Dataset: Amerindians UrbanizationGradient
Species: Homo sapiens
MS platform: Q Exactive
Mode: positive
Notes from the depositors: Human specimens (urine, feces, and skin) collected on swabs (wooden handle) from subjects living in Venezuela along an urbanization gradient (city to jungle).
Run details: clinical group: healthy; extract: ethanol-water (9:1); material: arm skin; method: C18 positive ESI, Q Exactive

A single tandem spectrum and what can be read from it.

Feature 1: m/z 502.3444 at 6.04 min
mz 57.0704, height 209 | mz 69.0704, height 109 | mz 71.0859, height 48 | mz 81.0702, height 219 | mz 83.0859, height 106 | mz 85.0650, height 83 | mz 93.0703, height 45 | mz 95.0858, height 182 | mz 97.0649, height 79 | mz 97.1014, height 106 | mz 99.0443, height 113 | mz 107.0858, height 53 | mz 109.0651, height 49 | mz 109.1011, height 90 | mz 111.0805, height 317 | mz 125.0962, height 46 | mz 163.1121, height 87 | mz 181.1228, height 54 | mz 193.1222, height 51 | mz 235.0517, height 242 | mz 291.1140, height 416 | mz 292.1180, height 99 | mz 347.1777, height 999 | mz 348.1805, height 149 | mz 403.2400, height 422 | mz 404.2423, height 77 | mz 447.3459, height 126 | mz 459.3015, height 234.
Fragments with one fitting formula: 163.1121 C11H15O+, 109.1011 C8H13+, 107.0858 C8H11+, 99.0443 C5H7O2+, 97.1014 C7H13+, 95.0858 C7H11+, 85.0650 C5H9O+, 83.0859 C6H11+, 81.0702 C6H9+, 69.0704 C5H9+, 57.0704 C4H9+. No formula scored well. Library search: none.
